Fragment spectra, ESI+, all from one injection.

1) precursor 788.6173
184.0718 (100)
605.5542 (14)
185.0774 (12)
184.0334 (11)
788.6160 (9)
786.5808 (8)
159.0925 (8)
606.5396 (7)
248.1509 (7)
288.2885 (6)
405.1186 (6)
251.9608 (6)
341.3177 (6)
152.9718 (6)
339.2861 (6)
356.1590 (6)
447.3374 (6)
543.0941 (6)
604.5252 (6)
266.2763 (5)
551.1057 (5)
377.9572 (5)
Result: C44H87NO8P+; most likely C44H86NO8P as [M+H]+. No structure assigned. This scan alone may not settle the call. (p = 0.74). Observed at 5.4 min.
Peak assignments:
  788.6160 C44H87NO8P+ (precursor)
  606.5396 C38H72NO4+
  605.5542 C42H71NO+•
  604.5252 C38H70NO4+
  356.1590 C17H27NO5P+
  341.3177 C25H41+
  339.2861 C21H39O3+
  288.2885 C17H38NO2+
  184.0718 C5H15NO4P+

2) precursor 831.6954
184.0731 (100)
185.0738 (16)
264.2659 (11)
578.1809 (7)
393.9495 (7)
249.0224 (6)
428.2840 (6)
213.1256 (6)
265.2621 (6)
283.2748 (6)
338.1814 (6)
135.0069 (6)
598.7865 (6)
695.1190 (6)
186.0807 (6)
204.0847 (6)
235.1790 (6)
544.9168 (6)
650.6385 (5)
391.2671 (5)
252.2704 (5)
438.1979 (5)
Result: A weak lead: SM 42:1;O3, C47H95N2O7P, [M+H]+. This scan alone may not settle the call. (p = 0.64). Observed at 5.6 min.
Peak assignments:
  283.2748 C17H35N2O+
  265.2621 C17H33N2+
  264.2659 C18H34N+
  235.1790 C14H23N2O+
  184.0731 C5H15NO4P+

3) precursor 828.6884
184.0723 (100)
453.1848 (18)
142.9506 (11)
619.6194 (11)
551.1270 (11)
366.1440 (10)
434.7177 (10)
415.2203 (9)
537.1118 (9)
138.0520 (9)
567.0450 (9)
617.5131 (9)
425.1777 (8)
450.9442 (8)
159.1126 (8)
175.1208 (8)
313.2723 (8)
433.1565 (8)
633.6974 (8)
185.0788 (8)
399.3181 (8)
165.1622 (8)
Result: A weak lead: SM 42:3;O2, C47H91N2O6P, [M+NH4]+. (p = 0.58). Observed at 5.8 min.
Peak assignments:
  633.6974 C43H89N2+
  619.6194 C45H79+
  313.2723 C19H37O3+
  184.0723 C5H15NO4P+
  165.1622 C12H21+
  159.1126 C7H15N2O2+

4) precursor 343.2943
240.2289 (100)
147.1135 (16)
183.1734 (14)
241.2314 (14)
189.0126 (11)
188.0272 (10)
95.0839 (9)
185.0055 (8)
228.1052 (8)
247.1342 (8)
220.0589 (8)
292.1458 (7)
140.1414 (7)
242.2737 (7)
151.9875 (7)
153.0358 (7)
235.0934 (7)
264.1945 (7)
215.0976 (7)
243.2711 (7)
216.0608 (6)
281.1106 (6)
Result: Ion formula C19H39N2O3+; adduct and structure open. This scan alone may not settle the call. Some main peaks are unassigned, so the spectrum may be mixed. Observed at 5.6 min.

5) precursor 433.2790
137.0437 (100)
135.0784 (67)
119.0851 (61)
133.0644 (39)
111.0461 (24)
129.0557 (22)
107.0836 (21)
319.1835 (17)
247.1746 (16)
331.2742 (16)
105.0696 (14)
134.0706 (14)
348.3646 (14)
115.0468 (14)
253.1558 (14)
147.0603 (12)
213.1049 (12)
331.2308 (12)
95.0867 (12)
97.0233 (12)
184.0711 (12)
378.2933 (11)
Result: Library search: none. Formula: undetermined. Low-mass fragments fit 119.0851 C9H11+, 105.0696 C8H9+. Observed at 5.9 min.

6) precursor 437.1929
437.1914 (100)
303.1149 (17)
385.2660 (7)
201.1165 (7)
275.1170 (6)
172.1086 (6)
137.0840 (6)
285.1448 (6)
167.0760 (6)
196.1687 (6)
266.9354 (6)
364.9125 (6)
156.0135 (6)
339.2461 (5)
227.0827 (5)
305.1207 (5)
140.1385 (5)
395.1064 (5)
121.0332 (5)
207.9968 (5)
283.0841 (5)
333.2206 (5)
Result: Best ion formula, uncertain: C24H30NaO6+. This ion alone may not settle the call. Observed at 6.0 min.

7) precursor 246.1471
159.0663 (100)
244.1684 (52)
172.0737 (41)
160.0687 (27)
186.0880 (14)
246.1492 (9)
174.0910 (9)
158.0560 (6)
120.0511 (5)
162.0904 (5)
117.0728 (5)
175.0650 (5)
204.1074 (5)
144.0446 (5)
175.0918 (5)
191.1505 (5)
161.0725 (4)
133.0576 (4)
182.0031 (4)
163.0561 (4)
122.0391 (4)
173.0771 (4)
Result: Best ion formula, uncertain: C15H20NO2+. The call may need more than this one scan. Some main peaks are unassigned, so the spectrum may be mixed. Observed at 5.3 min.

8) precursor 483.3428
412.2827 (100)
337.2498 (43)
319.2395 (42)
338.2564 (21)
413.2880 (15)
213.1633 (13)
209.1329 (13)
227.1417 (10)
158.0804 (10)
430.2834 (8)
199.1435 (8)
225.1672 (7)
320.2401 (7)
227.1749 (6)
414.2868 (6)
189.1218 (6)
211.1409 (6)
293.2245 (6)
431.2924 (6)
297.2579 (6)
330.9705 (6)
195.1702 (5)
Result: [M+NH4]+ of C26H43NO6; best candidate, uncertain: glycocholic acid, CC(CCC(=O)NCC(=O)O)C1CCC2C3C(O)CC4CC(O)CCC4(C)C3CC(O)C12C. (p = 0.65). Observed at 5.2 min.
Peak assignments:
  412.2827 C26H38NO3+ (H9NO3 lost)
  338.2564 C19H34N2O3+•
  337.2498 C24H33O+
  319.2395 C24H31+
  227.1749 C12H23N2O2+
  227.1417 C16H19O+
  213.1633 C16H21+
  209.1329 C16H17+
  199.1435 C10H19N2O2+
  189.1218 C8H17N2O3+
  158.0804 C7H12NO3+
Possible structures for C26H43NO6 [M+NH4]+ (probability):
  glycocholic acid, CC(CCC(=O)NCC(=O)O)C1CCC2C3C(O)CC4CC(O)CCC4(C)C3CC(O)C12C, p=65%
  CC(CCC(=O)NCC(=O)O)C1CCC2C3(O)CCC4CC(O)CCC4(C)C3CC(O)C12C, p=4%
  glycohyocholic acid, CC(CCC(=O)NCC(=O)O)C1CCC2C3C(O)C(O)C4CC(O)CCC4(C)C3CCC12C, p=3%
  not listed, p=28%

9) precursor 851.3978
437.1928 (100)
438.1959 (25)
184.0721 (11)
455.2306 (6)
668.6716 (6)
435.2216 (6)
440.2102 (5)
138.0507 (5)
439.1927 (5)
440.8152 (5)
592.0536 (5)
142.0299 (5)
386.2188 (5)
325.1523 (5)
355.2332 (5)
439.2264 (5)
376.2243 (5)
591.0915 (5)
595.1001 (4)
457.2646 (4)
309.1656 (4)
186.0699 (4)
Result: Best ion formula, uncertain: C48H60NaO12+. This scan alone may not settle the call. (p = 0.67). Observed at 6.0 min.
Peak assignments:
  457.2646 C20H41O11+
  455.2306 C32H32NaO+
  435.2216 C20H35O10+
  355.2332 C16H35O8+
  309.1656 C15H26NaO5+
  184.0721 C9H12O4+•

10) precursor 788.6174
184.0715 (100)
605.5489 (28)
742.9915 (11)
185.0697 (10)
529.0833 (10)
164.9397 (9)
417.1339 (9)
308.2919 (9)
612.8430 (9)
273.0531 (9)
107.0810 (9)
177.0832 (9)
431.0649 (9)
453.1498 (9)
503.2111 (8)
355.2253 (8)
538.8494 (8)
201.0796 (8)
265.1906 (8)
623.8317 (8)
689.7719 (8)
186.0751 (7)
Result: Ion formula C44H87NO8P+; adduct and structure open. Class: Glycerophospholipids. This scan alone may not settle the call. (p = 0.93). Observed at 5.5 min.
Peak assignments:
  605.5489 C39H73O4+
  308.2919 C20H38NO+
  265.1906 C13H30O3P+
  184.0715 C5H15NO4P+

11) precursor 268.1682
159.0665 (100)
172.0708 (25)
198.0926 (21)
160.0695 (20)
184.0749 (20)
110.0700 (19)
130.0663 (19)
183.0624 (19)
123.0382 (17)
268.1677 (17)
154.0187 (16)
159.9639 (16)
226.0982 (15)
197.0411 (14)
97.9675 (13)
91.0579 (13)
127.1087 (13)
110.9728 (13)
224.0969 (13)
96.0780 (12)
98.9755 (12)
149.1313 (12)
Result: C18H22NO+; most likely C18H21NO as [M+H]+. No structure assigned. Some main peaks are unassigned, so the spectrum may be mixed. Observed at 5.6 min.

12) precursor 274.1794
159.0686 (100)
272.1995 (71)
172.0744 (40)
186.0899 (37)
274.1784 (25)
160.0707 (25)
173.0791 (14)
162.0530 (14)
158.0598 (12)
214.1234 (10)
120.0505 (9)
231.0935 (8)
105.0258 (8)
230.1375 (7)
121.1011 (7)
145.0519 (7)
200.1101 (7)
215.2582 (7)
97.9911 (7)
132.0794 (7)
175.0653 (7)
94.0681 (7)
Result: C17H24NO2+; most likely C17H23NO2 as [M+H]+. No structure assigned. Observed at 6.0 min.

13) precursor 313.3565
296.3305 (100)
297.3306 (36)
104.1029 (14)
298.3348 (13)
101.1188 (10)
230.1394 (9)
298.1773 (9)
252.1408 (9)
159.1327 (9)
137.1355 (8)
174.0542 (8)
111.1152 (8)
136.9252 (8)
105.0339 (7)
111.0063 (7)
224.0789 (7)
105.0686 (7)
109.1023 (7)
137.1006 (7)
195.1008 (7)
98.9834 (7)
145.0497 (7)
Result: Best ion formula, uncertain: C20H45N2+. (p = 0.81). Observed at 6.7 min.
Peak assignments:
  296.3305 C20H42N+ (NH3 lost)

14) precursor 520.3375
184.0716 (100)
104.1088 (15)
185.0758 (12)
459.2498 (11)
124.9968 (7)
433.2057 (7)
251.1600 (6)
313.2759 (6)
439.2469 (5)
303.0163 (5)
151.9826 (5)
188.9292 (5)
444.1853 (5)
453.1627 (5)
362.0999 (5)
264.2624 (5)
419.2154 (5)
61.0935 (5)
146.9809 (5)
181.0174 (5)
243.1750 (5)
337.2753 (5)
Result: A weak lead: LPC 18:2, C26H50NO7P, [M+H]+. (p = 0.69). Observed at 6.4 min.
Peak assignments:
  419.2154 C20H36O7P+
  243.1750 C17H23O+
  184.0716 C5H15NO4P+

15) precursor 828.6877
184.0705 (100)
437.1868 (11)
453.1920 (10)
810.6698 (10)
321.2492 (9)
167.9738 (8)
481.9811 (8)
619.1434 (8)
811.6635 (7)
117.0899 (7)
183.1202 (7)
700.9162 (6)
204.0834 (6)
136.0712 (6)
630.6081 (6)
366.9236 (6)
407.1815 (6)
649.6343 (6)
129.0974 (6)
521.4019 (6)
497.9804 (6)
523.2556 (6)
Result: A weak lead: SM 42:3;O2, C47H91N2O6P, [M+NH4]+. (p = 0.58). Observed at 5.9 min.
Peak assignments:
  811.6635 C47H92N2O6P+ (NH3 lost)
  184.0705 C7H10N3O3+
  136.0712 C3H10N3O3+
  117.0899 C6H13O2+

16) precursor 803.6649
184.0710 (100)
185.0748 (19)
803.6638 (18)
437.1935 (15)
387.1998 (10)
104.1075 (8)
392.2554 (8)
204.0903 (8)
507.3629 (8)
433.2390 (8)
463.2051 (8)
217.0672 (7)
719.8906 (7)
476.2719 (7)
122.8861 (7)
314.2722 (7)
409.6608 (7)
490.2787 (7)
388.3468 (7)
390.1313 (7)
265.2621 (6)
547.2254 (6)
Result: A weak lead: SM 40:1;O3, C45H91N2O7P, [M+H]+. This scan alone may not settle the call. (p = 0.66). Observed at 6.5 min.
Peak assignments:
  803.6638 C45H92N2O7P+ (precursor)
  265.2621 C17H33N2+
  184.0710 C9H12O4+•
  104.1075 C5H14NO+

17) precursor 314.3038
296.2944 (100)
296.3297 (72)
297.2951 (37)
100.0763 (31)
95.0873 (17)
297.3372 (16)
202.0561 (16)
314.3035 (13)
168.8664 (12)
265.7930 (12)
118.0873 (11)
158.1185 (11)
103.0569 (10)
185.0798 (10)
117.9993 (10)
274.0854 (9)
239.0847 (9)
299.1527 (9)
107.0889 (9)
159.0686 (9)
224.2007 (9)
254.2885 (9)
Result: Ion formula C19H40NO2+; adduct and structure open. Some main peaks are unassigned, so the spectrum may be mixed. Observed at 6.6 min.

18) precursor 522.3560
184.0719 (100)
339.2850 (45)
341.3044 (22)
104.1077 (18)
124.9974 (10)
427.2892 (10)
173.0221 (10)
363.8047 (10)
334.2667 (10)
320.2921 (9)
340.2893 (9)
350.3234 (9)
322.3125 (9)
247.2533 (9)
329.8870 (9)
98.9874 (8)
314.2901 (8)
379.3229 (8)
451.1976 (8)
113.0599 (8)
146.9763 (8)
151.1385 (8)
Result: Best ion formula, uncertain: C26H53NO7P+. This scan alone may not settle the call. (p = 0.89). Observed at 6.6 min.
Peak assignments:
  341.3044 C21H41O3+
  320.2921 C21H38NO+
  184.0719 C5H15NO4P+
  113.0599 C6H9O2+
  104.1077 C5H14NO+

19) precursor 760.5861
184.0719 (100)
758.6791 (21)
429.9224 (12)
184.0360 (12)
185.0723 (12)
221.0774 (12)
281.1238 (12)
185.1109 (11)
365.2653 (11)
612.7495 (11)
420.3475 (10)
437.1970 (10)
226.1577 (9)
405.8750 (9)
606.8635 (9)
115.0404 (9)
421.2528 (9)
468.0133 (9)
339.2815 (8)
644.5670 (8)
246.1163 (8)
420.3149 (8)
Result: Best ion formula, uncertain: C42H83NO8P+. This scan alone may not settle the call. (p = 0.89). Observed at 5.5 min.
Peak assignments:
  644.5670 C38H79NO4P+
  420.3475 C26H46NO3+
  365.2653 C22H37O4+
  226.1577 C16H20N+
  184.0719 C5H15NO4P+
  184.0360 C4H11NO5P+

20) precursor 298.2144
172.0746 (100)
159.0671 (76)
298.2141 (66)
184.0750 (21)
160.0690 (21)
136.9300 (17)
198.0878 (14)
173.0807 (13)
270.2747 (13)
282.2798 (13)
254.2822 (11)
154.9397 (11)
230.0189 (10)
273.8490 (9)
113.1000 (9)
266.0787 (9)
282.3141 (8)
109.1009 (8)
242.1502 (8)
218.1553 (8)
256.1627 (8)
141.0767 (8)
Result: C20H28NO+; most likely C20H27NO as [M+H]+. No structure assigned. Class: Quinolines and derivatives. (p = 0.95). Observed at 6.6 min.
Peak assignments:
  298.2141 C20H28NO+ (precursor)
  184.0750 C12H10NO+
  172.0746 C11H10NO+
  159.0671 C10H9NO+•
  109.1009 C8H13+
Possible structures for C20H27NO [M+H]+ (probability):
  2-[(Z)-undec-4-enyl]-1H-quinolin-4-one, CCCCCCC=CCCCc1cc(=O)c2ccccc2[nH]1, p=15%
  not listed, p=85%

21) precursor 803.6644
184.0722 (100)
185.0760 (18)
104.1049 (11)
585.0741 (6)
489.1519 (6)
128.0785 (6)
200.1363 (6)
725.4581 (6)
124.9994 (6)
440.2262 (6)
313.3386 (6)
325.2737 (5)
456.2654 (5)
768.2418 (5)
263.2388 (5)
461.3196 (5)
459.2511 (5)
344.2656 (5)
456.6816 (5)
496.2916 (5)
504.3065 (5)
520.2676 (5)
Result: Best ion formula, uncertain: C45H92N2O7P+. This scan alone may not settle the call. (p = 0.73). Observed at 6.7 min.
Peak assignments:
  184.0722 C5H15NO4P+
  124.9994 C2H6O4P+

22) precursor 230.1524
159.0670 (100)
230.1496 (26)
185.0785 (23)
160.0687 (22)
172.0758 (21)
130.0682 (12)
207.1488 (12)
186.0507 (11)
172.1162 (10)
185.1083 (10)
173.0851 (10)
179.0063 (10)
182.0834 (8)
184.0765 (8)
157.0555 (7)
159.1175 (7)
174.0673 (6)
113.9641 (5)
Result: C15H20NO+; most likely C15H19NO as [M+H]+. No structure assigned. This scan alone may not settle the call. (p = 0.92). Observed at 5.2 min.
Peak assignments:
  172.0758 C11H10NO+ (C4H10 lost)
  159.0670 C10H9NO+•
Possible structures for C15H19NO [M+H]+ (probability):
  2-hexyl-1H-quinolin-4-one, CCCCCCc1cc(=O)c2ccccc2[nH]1 (in silico), p=17%
  2-(2,3-dimethylbutyl)quinoline-4-one, CC(C)C(C)Cc1cc(=O)c2ccccc2[nH]1, p=6%
  not listed, p=77%

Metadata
Sample origin: Homo sapiens
Mass spectrometer: maXis
This injection: clinical group: cystic fibrosis; material: cystic fibrosis sputum; treatment: culture in medium at set pH; dose: pH 8
Study: WinCF pH Experiment Dec 2015
Repository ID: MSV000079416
